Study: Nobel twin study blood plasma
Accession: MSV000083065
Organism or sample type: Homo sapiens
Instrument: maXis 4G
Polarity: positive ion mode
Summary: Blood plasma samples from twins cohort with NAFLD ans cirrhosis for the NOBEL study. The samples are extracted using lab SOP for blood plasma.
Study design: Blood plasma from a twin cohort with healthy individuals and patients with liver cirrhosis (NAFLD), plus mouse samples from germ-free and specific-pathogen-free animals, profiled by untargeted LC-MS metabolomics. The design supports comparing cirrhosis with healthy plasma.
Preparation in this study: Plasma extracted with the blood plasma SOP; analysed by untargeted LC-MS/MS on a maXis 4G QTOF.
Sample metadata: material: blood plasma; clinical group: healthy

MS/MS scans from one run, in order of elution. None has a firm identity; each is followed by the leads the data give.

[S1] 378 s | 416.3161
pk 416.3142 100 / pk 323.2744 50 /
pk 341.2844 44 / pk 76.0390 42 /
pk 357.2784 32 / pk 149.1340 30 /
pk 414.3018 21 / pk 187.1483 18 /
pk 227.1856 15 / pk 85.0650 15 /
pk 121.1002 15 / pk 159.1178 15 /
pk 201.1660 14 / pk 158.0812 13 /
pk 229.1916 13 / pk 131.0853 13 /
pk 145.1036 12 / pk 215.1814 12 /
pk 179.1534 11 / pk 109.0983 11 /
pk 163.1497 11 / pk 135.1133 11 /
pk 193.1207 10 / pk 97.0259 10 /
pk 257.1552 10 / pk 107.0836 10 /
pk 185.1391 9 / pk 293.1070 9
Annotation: Ion formula C26H42NO3+; adduct and structure open.

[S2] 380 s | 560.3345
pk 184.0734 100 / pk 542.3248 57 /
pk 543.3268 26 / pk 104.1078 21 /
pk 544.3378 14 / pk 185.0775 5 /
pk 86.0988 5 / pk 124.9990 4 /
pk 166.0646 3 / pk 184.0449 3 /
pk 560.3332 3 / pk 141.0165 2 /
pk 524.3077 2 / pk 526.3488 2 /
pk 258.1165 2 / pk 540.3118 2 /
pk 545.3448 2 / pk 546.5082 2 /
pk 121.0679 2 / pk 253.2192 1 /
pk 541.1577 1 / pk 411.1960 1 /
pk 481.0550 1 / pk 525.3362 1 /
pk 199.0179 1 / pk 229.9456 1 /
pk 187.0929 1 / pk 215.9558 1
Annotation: Probably LPC 20:4;O, C28H50NO8P, as [M+H]+. Estimated probability 0.80.
Peak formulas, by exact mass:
  104.1078 C5H14NO+
  124.9990 C2H6O4P+
  184.0734 C5H15NO4P+
  542.3248 C28H49NO7P+
  560.3332 precursor

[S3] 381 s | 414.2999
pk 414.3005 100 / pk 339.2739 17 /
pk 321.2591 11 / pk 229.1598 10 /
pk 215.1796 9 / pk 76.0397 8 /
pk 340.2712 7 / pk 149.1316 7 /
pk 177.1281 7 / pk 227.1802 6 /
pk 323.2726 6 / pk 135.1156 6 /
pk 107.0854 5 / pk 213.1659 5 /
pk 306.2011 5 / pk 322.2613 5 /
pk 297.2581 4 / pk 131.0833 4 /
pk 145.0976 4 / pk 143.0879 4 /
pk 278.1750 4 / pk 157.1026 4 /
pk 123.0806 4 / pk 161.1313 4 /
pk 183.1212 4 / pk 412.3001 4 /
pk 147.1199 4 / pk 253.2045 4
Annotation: Ion formula C26H40NO3+; adduct and structure open. May be an in-source fragment.

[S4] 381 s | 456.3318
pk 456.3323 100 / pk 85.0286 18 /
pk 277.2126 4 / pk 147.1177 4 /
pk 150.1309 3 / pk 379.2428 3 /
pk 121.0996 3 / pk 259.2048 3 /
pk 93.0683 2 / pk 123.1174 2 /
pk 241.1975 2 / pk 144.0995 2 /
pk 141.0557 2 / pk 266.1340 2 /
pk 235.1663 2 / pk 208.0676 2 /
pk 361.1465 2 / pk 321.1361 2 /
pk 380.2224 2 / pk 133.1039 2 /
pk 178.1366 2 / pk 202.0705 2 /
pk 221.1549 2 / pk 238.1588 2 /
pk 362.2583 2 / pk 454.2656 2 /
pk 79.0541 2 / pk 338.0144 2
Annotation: Tentative composition C25H46NO6+.

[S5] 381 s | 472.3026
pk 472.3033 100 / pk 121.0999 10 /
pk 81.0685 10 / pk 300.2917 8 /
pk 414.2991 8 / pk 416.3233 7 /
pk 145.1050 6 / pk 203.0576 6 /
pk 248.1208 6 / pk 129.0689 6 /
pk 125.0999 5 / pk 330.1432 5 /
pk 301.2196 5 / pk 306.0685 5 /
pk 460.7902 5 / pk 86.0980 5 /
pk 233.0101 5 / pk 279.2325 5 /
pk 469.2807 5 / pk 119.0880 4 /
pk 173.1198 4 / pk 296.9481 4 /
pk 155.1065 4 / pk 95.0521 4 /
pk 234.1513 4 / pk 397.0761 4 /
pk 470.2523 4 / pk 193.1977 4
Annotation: Tentative composition C26H43NNaO5+. A better scan would help confirm this.

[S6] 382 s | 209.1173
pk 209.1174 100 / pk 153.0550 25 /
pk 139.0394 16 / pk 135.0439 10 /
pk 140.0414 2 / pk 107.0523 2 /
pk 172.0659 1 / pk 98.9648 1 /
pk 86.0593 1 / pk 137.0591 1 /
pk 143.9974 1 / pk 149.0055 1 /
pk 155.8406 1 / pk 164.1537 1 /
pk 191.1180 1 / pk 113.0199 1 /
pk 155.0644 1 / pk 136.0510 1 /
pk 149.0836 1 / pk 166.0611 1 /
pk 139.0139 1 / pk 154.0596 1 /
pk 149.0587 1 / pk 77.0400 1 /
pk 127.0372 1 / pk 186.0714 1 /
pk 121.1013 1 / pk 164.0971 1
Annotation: Ion formula C12H17O3+; adduct and structure open. A better scan would help confirm this. Estimated probability 0.98.
Peak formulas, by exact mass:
  135.0439 C8H7O2+
  137.0591 C8H9O2+
  139.0394 C7H7O3+
  153.0550 C8H9O3+
  209.1174 precursor
Candidates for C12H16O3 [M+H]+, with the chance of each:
  1-(2,4-dihydroxyphenyl)-3-methylpentan-1-one, CCC(C)CC(=O)c1ccc(O)cc1O, p=19%
  1-(2,4-dihydroxyphenyl)-3,3-dimethylbutan-1-one, CC(C)(C)CC(=O)c1ccc(O)cc1O, p=3%
  something else, p=78%

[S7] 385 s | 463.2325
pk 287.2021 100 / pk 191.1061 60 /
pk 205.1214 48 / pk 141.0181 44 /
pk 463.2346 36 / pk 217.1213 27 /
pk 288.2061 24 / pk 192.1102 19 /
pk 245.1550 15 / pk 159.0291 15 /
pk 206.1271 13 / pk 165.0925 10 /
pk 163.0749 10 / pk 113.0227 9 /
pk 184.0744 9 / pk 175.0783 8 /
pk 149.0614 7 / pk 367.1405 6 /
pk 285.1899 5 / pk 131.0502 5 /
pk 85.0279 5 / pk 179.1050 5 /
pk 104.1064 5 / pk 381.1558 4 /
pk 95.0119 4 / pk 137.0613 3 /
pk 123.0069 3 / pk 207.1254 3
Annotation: Ion formula C25H35O8+; adduct and structure open.

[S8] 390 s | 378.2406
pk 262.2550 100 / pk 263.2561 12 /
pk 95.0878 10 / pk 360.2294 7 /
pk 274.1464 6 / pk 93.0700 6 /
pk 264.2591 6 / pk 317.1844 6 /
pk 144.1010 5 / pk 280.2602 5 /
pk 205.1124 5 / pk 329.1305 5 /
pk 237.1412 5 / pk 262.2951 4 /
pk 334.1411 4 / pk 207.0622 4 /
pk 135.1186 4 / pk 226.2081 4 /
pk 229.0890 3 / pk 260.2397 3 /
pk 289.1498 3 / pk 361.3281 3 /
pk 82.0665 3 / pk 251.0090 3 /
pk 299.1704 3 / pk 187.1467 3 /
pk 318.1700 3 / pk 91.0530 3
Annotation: Ion formula C18H37NO5P+; adduct and structure open. Much of the strong signal is not assigned to this ion.
